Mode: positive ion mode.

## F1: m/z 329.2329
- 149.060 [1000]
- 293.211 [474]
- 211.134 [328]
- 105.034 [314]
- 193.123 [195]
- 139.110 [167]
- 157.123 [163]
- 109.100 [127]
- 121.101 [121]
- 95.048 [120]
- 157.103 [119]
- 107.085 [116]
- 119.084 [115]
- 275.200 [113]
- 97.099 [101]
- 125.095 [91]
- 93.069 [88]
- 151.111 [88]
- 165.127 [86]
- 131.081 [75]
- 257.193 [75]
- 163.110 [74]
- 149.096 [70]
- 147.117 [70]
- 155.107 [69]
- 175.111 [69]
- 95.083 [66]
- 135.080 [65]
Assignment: A weak lead: FA 18:2;O3, C18H32O5, [M+H]+. RT = 298 s.
Fragment ions: m/z 93.069 C7H9+; m/z 95.048 C6H7O+; m/z 105.034 C7H5O+; m/z 107.085 C8H11+; m/z 109.100 C8H13+; m/z 121.101 C9H13+; m/z 125.095 C8H13O+; m/z 135.080 C9H11O+; m/z 139.110 C9H15O+; m/z 147.117 C11H15+; m/z 149.060 C9H9O2+; m/z 149.096 C10H13O+; m/z 151.111 C10H15O+; m/z 155.107 C9H15O2+; m/z 157.103 C12H13+; m/z 157.123 C9H17O2+; m/z 163.110 C11H15O+; m/z 165.127 C11H17O+; m/z 175.111 C12H15O+; m/z 211.134 C12H19O3+; m/z 257.193 C18H25O+ loss of H8O4; m/z 275.200 C18H27O2+ loss of 3 H2O; m/z 293.211 C18H29O3+ loss of 2 H2O

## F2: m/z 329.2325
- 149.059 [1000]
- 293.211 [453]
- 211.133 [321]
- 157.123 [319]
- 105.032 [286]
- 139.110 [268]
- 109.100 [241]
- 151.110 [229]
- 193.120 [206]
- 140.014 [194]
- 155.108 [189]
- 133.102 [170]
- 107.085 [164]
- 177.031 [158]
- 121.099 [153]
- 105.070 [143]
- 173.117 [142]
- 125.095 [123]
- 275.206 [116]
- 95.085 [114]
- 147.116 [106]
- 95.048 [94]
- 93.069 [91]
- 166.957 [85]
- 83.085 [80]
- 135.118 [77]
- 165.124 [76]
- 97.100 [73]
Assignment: A weak lead: FA 18:2;O3, C18H32O5, [M+H]+. RT = 300 s.
Fragment ions: m/z 83.085 C6H11+; m/z 93.069 C7H9+; m/z 95.048 C6H7O+; m/z 95.085 C7H11+; m/z 97.100 C7H13+; m/z 105.032 C7H5O+; m/z 105.070 C8H9+; m/z 107.085 C8H11+; m/z 109.100 C8H13+; m/z 125.095 C8H13O+; m/z 133.102 C10H13+; m/z 135.118 C10H15+; m/z 147.116 C11H15+; m/z 149.059 C9H9O2+; m/z 155.108 C9H15O2+; m/z 157.123 C9H17O2+; m/z 173.117 C9H17O3+; m/z 211.133 C12H19O3+; m/z 293.211 C18H29O3+ loss of 2 H2O

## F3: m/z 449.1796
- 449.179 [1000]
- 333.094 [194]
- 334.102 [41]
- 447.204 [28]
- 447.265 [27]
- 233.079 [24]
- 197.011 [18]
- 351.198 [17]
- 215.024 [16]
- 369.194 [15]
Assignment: Best ion formula, uncertain: C21H30NaO9+. A better scan would help confirm this. RT = 302 s.
Fragment ions: m/z 197.011 C8H5O6+; m/z 333.094 C15H18NaO7+; m/z 369.194 C19H29O7+ loss of C2HNaO2; m/z 449.179 C21H30NaO9+ precursor

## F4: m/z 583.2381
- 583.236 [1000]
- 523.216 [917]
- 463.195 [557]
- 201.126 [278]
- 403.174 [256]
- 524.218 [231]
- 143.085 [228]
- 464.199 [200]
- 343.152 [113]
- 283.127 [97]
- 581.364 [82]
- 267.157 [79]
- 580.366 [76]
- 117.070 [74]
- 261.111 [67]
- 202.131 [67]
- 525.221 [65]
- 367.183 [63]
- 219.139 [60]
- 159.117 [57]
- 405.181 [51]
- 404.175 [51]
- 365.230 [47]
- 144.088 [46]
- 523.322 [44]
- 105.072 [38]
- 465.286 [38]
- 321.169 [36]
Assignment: Likely formula C26H40O13 ([M+Na]+, ion C26H40NaO13+). RT = 304 s.
Fragment ions: m/z 117.070 C9H9+; m/z 159.117 C12H15+; m/z 219.139 C14H19O2+; m/z 343.152 C18H24NaO5+; m/z 403.174 C20H28NaO7+; m/z 523.216 C24H36NaO11+ loss of C2H4O2; m/z 583.236 C26H40NaO13+ precursor

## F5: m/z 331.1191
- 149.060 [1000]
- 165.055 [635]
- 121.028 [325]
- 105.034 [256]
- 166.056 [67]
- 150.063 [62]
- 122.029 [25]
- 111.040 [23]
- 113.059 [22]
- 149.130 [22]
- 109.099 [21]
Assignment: Likely formula C18H18O6 ([M+H]+, ion C18H19O6+). Class: Benzene and substituted derivatives. A better scan would help confirm this. RT = 314 s.
Fragment ions: m/z 105.034 C7H5O+; m/z 121.028 C7H5O2+; m/z 149.060 C9H9O2+; m/z 165.055 C9H9O3+
Chance of each structure for C18H18O6 [M+H]+: O=C(OCCOCCOC(=O)c1ccc(O)cc1)c1ccccc1 (in silico) (0.15); O=C(OCCOCCOC(=O)c1ccccc1O)c1ccccc1 (in silico) (0.06); something else (0.79)

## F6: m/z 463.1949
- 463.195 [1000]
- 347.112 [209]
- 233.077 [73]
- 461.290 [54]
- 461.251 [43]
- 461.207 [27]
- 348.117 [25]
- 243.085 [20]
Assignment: Likely formula C22H32O9 ([M+Na]+, ion C22H32NaO9+). RT = 321 s.
Fragment ions: m/z 233.077 C11H14NaO4+; m/z 347.112 C16H20NaO7+; m/z 463.195 C22H32NaO9+ precursor

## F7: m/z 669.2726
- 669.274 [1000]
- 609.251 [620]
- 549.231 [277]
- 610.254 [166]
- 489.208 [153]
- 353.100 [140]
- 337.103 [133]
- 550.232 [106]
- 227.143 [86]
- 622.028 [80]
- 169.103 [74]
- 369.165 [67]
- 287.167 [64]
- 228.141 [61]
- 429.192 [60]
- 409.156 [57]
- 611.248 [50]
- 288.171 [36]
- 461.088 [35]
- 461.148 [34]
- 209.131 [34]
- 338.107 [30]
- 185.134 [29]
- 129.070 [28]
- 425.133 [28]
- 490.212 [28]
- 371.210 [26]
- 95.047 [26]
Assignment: Likely formula C30H46O15 ([M+Na]+, ion C30H46NaO15+). A better scan would help confirm this. RT = 322 s.
Fragment ions: m/z 95.047 C4H8NaO+; m/z 129.070 C10H9+; m/z 169.103 C13H13+; m/z 185.134 C14H17+; m/z 287.167 C18H23O3+; m/z 369.165 C20H26NaO5+; m/z 371.210 C19H31O7+; m/z 409.156 C13H29O14+; m/z 425.133 C16H25O13+; m/z 429.192 C22H30NaO7+; m/z 489.208 C24H34NaO9+; m/z 609.251 C28H42NaO13+ loss of C2H4O2; m/z 669.274 C30H46NaO15+ precursor

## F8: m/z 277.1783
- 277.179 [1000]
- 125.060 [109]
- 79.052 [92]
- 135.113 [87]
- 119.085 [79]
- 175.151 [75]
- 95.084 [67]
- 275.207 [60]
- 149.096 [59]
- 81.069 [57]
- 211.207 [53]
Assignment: Best ion formula, uncertain: C17H25O3+. A better scan would help confirm this. RT = 327 s.
Fragment ions: m/z 81.069 C6H9+; m/z 95.084 C7H11+; m/z 119.085 C9H11+; m/z 125.060 C7H9O2+; m/z 149.096 C10H13O+; m/z 277.179 C17H25O3+ precursor

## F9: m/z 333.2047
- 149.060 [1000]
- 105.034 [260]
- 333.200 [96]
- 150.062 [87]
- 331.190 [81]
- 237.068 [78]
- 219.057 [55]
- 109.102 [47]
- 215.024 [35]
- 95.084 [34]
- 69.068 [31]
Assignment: Best ion formula, uncertain: C20H29O4+. A better scan would help confirm this. RT = 329 s.
Fragment ions: m/z 105.034 C7H5O+; m/z 109.102 C8H13+; m/z 149.060 C9H9O2+

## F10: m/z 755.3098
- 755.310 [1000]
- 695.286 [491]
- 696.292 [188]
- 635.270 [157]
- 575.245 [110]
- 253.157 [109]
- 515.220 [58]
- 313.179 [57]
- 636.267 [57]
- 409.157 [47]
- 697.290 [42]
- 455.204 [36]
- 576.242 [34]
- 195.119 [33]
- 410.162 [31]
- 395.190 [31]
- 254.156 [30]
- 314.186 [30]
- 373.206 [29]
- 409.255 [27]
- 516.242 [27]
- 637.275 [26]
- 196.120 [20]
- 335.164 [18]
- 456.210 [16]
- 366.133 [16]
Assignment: Best ion formula, uncertain: C34H52NaO17+. RT = 332 s.
Fragment ions: m/z 195.119 C15H15+; m/z 373.206 C15H33O10+; m/z 455.204 C24H32NaO7+; m/z 515.220 C26H36NaO9+; m/z 575.245 C28H40NaO11+; m/z 695.286 C32H48NaO15+ loss of C2H4O2; m/z 755.310 C34H52NaO17+ precursor

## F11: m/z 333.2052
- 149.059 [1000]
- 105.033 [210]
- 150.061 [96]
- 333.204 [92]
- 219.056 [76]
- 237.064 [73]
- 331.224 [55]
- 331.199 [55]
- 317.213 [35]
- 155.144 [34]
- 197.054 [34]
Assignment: Likely formula C20H28O4 ([M+H]+, ion C20H29O4+). A better scan would help confirm this. RT = 332 s.
Fragment ions: m/z 105.033 C7H5O+; m/z 149.059 C9H9O2+

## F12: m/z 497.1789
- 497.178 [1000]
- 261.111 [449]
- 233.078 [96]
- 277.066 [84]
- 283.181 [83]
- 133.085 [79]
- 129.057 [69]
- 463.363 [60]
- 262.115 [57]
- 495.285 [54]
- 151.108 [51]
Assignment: Best ion formula, uncertain: C25H30NaO9+. RT = 335 s.
Fragment ions: m/z 133.085 C6H13O3+; m/z 151.108 C8H16NaO+; m/z 233.078 C11H14NaO4+; m/z 277.066 C12H14NaO6+; m/z 497.178 C25H30NaO9+ precursor

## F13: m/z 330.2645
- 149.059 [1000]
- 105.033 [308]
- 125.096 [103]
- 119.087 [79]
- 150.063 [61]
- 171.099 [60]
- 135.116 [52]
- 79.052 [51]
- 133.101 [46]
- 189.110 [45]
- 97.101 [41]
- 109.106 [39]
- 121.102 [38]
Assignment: Best ion formula, uncertain: C18H36NO4+. RT = 335 s.
Fragment ions: m/z 97.101 C7H13+; m/z 105.033 C7H5O+; m/z 119.087 C9H11+; m/z 125.096 C8H13O+; m/z 133.101 C10H13+; m/z 135.116 C10H15+; m/z 149.059 C9H9O2+
Chance of each structure for C18H32O4 [M+NH4]+: 9-[(Z)-non-2-enoxy]-9-oxononanoic acid, CCCCCCC=CCOC(=O)CCCCCCCC(=O)O (0.10); something else (0.90)

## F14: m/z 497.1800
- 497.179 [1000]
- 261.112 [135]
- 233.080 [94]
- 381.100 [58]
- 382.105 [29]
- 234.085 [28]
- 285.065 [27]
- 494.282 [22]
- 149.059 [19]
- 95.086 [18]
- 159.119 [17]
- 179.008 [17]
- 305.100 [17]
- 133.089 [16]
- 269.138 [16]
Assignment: Likely formula C25H30O9 ([M+Na]+, ion C25H30NaO9+). Class: Benzene and substituted derivatives. A better scan would help confirm this. RT = 336 s.
Fragment ions: m/z 95.086 C7H11+; m/z 497.179 C25H30NaO9+ precursor

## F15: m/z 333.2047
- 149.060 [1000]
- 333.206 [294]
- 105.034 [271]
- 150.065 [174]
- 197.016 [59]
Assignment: Best ion formula, uncertain: C20H29O4+. A better scan would help confirm this. RT = 337 s.
Fragment ions: m/z 105.034 C7H5O+; m/z 149.060 C9H9O2+; m/z 333.206 C20H29O4+ precursor

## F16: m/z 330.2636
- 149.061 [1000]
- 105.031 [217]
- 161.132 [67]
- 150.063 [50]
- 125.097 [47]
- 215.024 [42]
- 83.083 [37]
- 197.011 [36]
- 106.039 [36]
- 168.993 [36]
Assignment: Best ion formula, uncertain: C18H36NO4+. A better scan would help confirm this. RT = 337 s.
Fragment ions: m/z 125.097 C8H13O+; m/z 149.061 C9H9O2+; m/z 161.132 C12H17+

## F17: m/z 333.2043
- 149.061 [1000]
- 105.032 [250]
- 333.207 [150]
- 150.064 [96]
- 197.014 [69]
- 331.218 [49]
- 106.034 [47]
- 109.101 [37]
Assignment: Best ion formula, uncertain: C20H29O4+. A better scan would help confirm this. RT = 338 s.
Fragment ions: m/z 149.061 C9H9O2+; m/z 333.207 C20H29O4+ precursor

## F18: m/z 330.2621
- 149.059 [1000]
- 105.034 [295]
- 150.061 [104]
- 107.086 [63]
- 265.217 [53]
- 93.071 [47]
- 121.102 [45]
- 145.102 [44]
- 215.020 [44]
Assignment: Best ion formula, uncertain: C18H36NO4+. A better scan would help confirm this. RT = 339 s.
Fragment ions: m/z 93.071 C7H9+; m/z 105.034 C7H5O+; m/z 107.086 C8H11+; m/z 121.102 C9H13+; m/z 145.102 C11H13+; m/z 149.059 C9H9O2+; m/z 265.217 C17H29O2+ loss of CH7NO2

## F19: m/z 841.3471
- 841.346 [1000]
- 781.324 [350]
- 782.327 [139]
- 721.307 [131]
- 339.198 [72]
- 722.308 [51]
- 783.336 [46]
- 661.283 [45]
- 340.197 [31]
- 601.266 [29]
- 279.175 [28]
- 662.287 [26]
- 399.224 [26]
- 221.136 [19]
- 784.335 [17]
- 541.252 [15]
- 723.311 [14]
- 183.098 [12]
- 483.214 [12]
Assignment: Neutral losses: C2H4O2 to 781.324, C6H12O6 to 661.283. RT = 341 s

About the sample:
Organism: Homo sapiens
Mass spectrometer: maXis
Preparation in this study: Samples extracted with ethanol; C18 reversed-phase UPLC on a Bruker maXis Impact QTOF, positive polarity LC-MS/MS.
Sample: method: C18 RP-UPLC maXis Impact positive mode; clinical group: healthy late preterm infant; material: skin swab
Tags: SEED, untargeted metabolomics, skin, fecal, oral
